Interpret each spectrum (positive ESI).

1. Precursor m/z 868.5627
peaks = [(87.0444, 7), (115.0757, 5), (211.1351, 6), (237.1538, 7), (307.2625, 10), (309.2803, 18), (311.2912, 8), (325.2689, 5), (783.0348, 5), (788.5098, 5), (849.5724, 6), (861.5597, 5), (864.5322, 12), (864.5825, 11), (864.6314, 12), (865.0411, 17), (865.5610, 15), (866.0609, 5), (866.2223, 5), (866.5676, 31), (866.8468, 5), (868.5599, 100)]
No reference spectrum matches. No formula scored well. Small ions: 115.0757 C6H11O2+, 87.0444 C4H7O2+. Retention 8.5 min.

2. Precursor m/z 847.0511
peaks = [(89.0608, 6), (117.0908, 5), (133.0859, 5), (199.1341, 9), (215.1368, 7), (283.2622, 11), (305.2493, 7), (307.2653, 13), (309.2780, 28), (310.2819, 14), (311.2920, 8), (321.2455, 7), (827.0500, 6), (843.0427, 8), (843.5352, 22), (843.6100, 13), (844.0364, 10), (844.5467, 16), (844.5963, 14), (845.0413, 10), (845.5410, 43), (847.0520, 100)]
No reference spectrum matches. No formula scored well. Small ions: 133.0859 C6H13O3+, 117.0908 C6H13O2+. Retention 8.5 min.

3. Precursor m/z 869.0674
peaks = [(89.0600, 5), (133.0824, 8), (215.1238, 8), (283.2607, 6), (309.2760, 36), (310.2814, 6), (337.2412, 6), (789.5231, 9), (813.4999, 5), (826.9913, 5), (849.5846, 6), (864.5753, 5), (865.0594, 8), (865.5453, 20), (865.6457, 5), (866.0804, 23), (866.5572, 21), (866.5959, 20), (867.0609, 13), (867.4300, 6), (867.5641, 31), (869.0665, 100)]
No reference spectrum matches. No formula scored well. Small ions: 89.0600 C4H9O2+. Retention 8.6 min.

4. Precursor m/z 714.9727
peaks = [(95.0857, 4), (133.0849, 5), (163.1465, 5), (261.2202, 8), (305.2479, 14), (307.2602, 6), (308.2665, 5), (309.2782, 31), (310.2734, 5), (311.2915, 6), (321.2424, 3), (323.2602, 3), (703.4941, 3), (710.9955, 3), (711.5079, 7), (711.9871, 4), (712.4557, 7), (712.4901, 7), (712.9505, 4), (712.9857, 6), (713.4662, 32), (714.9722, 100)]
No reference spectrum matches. No formula scored well. Small ions: 95.0857 C7H11+. Retention 8.7 min.

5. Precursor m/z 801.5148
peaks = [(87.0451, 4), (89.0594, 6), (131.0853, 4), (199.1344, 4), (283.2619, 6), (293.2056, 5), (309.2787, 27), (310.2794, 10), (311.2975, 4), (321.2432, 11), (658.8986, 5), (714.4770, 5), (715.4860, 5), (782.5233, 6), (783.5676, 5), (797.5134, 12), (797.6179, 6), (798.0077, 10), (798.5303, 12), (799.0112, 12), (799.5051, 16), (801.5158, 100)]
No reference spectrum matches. No formula scored well. Small ions: 131.0853 C10H11+, 89.0594 C4H9O2+. Often a marker: 89.0594 (polyethylene glycol unit); isomers are possible. Retention 8.7 min.

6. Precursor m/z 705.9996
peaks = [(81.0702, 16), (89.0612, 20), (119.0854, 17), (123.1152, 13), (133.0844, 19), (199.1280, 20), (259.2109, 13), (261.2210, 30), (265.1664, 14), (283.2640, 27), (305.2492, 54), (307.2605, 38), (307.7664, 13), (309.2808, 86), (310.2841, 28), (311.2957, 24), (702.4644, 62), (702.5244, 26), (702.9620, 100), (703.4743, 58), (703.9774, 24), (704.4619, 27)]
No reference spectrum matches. No formula scored well. Small ions: 119.0854 C9H11+, 81.0702 C6H9+. Retention 8.7 min.

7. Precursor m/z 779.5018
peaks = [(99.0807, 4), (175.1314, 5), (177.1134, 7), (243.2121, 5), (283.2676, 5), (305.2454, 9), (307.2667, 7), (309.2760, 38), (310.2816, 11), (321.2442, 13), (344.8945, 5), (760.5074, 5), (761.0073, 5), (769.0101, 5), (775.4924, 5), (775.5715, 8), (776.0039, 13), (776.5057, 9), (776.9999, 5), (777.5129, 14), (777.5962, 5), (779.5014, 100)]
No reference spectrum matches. No formula scored well. Small ions: 99.0807 C6H11O+. Retention 8.7 min.

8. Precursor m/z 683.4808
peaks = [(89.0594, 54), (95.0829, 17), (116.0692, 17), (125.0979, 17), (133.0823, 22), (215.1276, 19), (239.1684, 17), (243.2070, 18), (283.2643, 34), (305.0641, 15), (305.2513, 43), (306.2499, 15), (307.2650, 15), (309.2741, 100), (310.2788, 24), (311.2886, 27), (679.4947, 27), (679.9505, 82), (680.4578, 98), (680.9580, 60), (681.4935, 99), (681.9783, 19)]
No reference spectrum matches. No formula scored well. Small ions: 89.0594 C4H9O2+. Often a marker: 89.0594 (polyethylene glycol unit); isomers are possible. Retention 8.7 min.

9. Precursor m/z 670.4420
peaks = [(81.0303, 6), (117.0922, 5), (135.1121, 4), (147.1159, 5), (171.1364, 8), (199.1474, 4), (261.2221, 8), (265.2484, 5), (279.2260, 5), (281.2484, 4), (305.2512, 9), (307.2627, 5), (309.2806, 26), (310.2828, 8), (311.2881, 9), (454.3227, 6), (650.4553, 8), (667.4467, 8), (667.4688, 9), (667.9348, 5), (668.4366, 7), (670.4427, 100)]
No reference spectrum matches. No formula scored well. Small ions: 147.1159 C11H15+, 135.1121 C5H15N2O2+. Retention 8.7 min.

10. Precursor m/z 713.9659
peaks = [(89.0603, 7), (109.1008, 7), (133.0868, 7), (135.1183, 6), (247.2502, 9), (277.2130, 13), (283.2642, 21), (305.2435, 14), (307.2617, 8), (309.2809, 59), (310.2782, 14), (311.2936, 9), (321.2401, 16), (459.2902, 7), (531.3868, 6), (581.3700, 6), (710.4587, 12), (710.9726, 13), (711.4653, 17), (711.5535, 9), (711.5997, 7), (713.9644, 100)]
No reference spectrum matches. No formula scored well. Small ions: 109.1008 C8H13+. Retention 8.8 min.

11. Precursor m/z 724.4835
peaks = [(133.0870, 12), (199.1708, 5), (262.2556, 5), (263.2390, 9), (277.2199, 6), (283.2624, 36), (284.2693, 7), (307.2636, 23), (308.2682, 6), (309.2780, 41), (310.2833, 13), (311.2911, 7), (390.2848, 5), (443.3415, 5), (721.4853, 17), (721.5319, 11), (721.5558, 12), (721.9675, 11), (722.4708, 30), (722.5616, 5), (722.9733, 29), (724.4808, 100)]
Tentative composition C36H70NO13+. Retention 8.9 min.

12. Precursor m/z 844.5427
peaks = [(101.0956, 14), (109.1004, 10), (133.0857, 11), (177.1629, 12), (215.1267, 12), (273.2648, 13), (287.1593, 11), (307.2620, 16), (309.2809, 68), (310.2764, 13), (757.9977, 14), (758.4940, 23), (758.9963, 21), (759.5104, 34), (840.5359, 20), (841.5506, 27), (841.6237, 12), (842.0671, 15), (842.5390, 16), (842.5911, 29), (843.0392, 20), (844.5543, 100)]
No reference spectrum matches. No formula scored well. Small ions: 133.0857 C6H13O3+, 109.1004 C8H13+. Often a marker: 133.0857 (polyethylene glycol unit); isomers are possible. Retention 9.1 min.

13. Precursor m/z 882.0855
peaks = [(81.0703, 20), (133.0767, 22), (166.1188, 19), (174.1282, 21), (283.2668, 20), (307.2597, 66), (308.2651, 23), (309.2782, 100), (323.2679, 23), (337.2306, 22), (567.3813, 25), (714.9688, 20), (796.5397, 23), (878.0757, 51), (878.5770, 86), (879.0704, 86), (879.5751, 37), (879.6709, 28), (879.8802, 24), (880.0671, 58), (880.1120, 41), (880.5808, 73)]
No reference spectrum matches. No formula scored well. Small ions: 174.1282 C12H16N+, 81.0703 C6H9+. Retention 9.1 min.

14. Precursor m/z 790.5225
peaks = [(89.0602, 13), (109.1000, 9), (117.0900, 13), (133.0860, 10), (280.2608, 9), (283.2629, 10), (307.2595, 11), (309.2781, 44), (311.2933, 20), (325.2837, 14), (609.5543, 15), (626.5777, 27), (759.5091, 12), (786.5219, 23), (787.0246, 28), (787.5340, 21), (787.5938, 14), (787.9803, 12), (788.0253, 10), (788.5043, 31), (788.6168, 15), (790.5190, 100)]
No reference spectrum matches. No formula scored well. Small ions: 133.0860 C6H13O3+, 89.0602 C4H9O2+. Often a marker: 133.0860 (polyethylene glycol unit), 89.0602 (polyethylene glycol unit); isomers are possible. Retention 9.2 min.

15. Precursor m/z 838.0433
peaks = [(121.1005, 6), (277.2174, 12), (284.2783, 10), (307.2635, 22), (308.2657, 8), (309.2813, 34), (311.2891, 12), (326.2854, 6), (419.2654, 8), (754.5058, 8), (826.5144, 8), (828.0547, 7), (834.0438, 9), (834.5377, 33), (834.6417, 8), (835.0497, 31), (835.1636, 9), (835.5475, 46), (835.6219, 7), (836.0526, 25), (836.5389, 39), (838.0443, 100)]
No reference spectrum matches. No formula scored well. Small ions: 121.1005 C9H13+. Retention 9.2 min.

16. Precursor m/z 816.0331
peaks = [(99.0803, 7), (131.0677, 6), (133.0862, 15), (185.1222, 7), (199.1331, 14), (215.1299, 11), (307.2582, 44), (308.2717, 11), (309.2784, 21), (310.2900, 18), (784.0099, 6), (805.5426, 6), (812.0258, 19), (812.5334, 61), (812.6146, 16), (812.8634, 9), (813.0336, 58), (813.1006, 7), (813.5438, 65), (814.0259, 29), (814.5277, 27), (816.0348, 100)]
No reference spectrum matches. No formula scored well. Small ions: 133.0862 C6H13O3+, 99.0803 C6H11O+. Often a marker: 133.0862 (polyethylene glycol unit); isomers are possible. Retention 9.2 min.

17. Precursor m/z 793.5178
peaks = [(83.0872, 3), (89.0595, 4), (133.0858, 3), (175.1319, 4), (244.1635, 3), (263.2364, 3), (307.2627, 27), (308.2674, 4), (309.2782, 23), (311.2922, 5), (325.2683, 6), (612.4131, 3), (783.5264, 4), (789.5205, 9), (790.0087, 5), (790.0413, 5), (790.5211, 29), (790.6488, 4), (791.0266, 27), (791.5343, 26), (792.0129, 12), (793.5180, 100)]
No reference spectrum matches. No formula scored well. Small ions: 133.0858 C6H13O3+, 89.0595 C4H9O2+. Retention 9.2 min.

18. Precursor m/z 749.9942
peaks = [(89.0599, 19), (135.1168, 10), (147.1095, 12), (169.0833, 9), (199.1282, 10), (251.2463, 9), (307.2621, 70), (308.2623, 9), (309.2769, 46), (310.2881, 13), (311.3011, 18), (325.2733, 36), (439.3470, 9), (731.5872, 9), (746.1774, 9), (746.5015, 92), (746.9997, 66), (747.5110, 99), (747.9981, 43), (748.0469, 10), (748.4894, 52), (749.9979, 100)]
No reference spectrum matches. No formula scored well. Small ions: 135.1168 C10H15+, 89.0599 C4H9O2+. Often a marker: 89.0599 (polyethylene glycol unit); isomers are possible. Retention 9.2 min.

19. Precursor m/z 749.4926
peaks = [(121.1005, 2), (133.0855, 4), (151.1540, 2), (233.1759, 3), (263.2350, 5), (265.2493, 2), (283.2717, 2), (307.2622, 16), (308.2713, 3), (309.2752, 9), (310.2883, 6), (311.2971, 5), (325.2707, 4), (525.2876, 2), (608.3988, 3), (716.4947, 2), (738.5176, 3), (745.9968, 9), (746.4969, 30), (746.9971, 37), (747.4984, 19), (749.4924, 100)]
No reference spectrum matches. No formula scored well. Small ions: 133.0855 C6H13O3+, 121.1005 C9H13+. Retention 9.3 min.

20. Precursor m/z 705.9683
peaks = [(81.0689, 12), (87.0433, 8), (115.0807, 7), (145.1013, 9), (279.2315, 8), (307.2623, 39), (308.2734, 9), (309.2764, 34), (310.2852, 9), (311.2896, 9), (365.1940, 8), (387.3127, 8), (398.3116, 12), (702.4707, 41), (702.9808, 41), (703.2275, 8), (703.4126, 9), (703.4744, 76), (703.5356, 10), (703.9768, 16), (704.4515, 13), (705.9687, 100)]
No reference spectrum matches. No formula scored well. Small ions: 145.1013 C11H13+, 87.0433 C4H7O2+. Retention 9.3 min.

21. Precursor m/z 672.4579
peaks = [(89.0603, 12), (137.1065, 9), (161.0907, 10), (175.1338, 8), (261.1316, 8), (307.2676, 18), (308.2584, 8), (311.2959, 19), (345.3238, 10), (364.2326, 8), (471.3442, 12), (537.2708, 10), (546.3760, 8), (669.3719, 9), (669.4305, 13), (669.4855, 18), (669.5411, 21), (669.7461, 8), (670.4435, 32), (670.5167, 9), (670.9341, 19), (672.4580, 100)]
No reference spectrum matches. No formula scored well. Small ions: 137.1065 C8H13N2+, 89.0603 C4H9O2+. Often a marker: 89.0603 (polyethylene glycol unit); isomers are possible. Retention 9.4 min.

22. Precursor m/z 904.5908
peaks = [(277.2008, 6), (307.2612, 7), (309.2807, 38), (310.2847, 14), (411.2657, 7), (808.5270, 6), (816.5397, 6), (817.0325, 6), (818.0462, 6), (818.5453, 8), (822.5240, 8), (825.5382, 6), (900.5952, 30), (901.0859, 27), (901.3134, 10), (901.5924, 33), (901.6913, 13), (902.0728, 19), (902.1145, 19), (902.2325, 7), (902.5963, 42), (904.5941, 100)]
Tentative composition C47H87NO13P+. Retention 9.4 min.
